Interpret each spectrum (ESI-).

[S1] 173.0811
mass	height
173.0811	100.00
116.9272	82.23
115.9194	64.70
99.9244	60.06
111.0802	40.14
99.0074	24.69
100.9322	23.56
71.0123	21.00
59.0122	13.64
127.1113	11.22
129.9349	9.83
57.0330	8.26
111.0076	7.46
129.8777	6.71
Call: Reads as inorganic or metal-containing ion. The spectrum may be mixed. RT 1.6 min. Energy setting: 21.5.

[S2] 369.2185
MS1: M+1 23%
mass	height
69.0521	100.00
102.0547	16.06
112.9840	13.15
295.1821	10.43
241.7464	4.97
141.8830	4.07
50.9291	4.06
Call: Ion formula probably C22H29N2O3-. This scan alone may not settle the call. Some main peaks are unassigned, so the spectrum may be mixed. RT 1.6 min. Energy setting: 21.5.

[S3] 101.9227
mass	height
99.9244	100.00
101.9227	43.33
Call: Reads as inorganic or metal-containing ion. This scan alone may not settle the call. The spectrum may be mixed. RT 1.6 min. Energy setting: 21.5.

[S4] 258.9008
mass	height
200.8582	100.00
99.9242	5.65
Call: Reads as inorganic or metal-containing ion. This scan alone may not settle the call. RT 1.6 min. Energy setting: 21.5.

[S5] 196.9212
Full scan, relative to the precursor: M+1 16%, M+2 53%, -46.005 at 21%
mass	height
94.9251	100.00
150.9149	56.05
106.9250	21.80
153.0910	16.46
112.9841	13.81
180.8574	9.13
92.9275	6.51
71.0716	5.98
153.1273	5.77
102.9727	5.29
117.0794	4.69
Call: Reads as inorganic or metal-containing ion. RT 1.6 min. Energy setting: 21.5.

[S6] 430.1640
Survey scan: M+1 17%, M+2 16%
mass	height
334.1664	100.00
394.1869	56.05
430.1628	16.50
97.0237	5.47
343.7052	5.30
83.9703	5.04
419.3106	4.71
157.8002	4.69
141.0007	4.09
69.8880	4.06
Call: Ion formula probably C20H29ClNO7-. Another ion of the same compound would help confirm this. RT 1.7 min. Energy setting: 21.5.
Peak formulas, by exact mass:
  430.1628: precursor
  394.1869: C20H28NO7- (loss of HCl)
  334.1664: C18H24NO5- (loss of C2H5ClO2)

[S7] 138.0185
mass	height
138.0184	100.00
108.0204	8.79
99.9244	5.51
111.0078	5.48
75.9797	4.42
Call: Reads as inorganic or metal-containing ion. This scan alone may not settle the call. RT 1.6 min. Energy setting: 21.5.

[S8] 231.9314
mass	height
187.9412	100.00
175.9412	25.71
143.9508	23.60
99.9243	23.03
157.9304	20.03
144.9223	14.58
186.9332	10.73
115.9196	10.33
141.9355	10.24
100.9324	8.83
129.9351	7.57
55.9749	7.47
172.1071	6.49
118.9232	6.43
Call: Reads as inorganic or metal-containing ion. RT 1.6 min. Energy setting: 21.5.

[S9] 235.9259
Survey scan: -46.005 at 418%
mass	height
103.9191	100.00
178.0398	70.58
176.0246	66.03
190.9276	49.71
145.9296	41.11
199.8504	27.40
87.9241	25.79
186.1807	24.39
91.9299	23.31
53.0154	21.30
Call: Reads as inorganic or metal-containing ion. RT 1.6 min. Energy setting: 21.5.

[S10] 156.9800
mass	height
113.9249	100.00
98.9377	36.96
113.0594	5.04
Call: Reads as inorganic or metal-containing ion. RT 1.6 min. Energy setting: 21.5.

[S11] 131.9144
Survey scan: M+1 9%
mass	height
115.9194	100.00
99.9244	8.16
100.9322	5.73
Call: Reads as inorganic or metal-containing ion. This scan alone may not settle the call. RT 1.6 min. Energy setting: 21.5.

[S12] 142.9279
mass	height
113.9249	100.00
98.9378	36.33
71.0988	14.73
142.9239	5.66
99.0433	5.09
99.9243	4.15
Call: Reads as inorganic or metal-containing ion. RT 1.6 min. Energy setting: 21.5.

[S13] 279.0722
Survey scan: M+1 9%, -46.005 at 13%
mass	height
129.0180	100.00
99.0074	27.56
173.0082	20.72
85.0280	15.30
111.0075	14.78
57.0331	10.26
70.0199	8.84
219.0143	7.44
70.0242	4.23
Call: The ion is C10H15O9-. RT 1.6 min. Energy setting: 21.5.

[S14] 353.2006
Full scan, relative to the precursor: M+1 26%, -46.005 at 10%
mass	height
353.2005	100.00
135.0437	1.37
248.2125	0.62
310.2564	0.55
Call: The ion is C16H33O6S-. Another ion of the same compound would help confirm this. RT 1.6 min. Energy setting: 21.5.

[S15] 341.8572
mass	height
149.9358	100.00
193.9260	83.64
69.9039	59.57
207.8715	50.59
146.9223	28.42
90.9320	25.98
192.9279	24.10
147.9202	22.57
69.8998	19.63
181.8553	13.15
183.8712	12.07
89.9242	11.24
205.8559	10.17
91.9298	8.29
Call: Reads as inorganic or metal-containing ion. RT 1.6 min. Energy setting: 21.5.

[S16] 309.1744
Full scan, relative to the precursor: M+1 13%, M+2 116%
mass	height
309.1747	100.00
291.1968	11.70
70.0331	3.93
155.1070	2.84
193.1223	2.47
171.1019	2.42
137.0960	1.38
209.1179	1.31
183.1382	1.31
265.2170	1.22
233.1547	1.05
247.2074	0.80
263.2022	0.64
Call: Ion formula probably C14H29O5S-. The call may need more than this one scan. RT 1.6 min. Energy setting: 21.5.

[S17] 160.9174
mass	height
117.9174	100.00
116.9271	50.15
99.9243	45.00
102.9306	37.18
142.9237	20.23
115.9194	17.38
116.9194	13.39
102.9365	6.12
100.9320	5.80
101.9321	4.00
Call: Reads as inorganic or metal-containing ion. The spectrum may be mixed. RT 1.6 min. Energy setting: 21.5.

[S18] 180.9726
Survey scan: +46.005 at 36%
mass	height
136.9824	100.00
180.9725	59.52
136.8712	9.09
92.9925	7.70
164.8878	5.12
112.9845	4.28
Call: Reads as inorganic or metal-containing ion. RT 1.6 min. Energy setting: 21.5.

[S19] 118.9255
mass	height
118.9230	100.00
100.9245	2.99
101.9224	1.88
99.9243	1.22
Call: Reads as inorganic or metal-containing ion. RT 1.6 min. Energy setting: 21.5.

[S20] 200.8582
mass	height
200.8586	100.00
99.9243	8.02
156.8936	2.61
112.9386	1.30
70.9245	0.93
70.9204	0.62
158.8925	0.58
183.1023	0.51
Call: Reads as inorganic or metal-containing ion. RT 1.6 min. Energy setting: 21.5.

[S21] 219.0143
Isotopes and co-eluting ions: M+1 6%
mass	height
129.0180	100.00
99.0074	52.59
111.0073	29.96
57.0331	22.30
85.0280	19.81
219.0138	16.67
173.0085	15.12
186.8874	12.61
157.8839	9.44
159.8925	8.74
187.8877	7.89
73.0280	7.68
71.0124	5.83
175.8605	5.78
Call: Ion formula probably C7H7O8-. RT 1.6 min. Energy setting: 21.5.

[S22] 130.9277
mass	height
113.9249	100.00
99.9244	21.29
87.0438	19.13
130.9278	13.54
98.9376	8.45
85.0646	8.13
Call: Reads as inorganic or metal-containing ion. RT 1.6 min. Energy setting: 21.5.

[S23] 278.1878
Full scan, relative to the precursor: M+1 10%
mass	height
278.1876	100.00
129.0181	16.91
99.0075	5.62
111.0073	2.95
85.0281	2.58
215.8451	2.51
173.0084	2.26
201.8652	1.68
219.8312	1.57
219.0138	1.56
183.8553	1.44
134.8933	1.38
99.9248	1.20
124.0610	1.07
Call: Ion formula probably C14H29O3S-. What was isolated is the M+1 isotope of that ion. RT 1.6 min. Energy setting: 21.5.

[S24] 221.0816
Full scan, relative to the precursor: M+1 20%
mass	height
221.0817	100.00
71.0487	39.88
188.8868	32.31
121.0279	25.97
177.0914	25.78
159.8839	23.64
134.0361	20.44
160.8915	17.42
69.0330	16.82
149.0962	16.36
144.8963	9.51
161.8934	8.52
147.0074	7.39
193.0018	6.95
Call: [M-H]- of C12H14O4; best candidate, uncertain: Monobutyl phthalate, CCCCOC(=O)c1ccccc1C(=O)O. RT 1.6 min. Energy setting: 21.5.

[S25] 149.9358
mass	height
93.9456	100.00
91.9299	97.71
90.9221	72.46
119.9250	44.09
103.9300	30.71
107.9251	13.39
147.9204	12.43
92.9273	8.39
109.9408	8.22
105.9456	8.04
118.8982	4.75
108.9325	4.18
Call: Reads as inorganic or metal-containing ion. RT 1.6 min. Energy setting: 21.5.

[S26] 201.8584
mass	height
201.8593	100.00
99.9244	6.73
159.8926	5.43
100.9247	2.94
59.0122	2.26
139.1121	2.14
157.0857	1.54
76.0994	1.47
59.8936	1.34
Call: Reads as inorganic or metal-containing ion. RT 1.7 min. Energy setting: 21.5.

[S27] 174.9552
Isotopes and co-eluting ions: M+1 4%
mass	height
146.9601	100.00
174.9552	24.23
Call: Reads as inorganic or metal-containing ion. RT 1.6 min. Energy setting: 21.5.

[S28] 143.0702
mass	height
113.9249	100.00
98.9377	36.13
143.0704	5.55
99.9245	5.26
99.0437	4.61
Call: Reads as inorganic or metal-containing ion. The spectrum may be mixed. RT 1.7 min. Energy setting: 21.5.

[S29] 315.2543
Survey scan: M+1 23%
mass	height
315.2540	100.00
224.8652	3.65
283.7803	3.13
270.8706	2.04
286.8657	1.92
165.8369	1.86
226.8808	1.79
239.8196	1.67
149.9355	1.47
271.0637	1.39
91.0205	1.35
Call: Ion formula probably C18H35O4-. This scan alone may not settle the call. RT 1.6 min. Energy setting: 21.5.

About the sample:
Organism or sample type: Solanum lycopersicum
MS platform: Thermo Q Exactive Plus Orbitrap
Preparation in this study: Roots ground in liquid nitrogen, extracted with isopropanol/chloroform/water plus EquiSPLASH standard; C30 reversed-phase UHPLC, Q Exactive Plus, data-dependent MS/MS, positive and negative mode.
Sample metadata: method: C30 reversed phase, negative mode; strain: Moneymaker; extract: isopropanol/chloroform/methanol lipid extraction; material: roots; treatment: hypoxia (48 h waterlogging)
Project: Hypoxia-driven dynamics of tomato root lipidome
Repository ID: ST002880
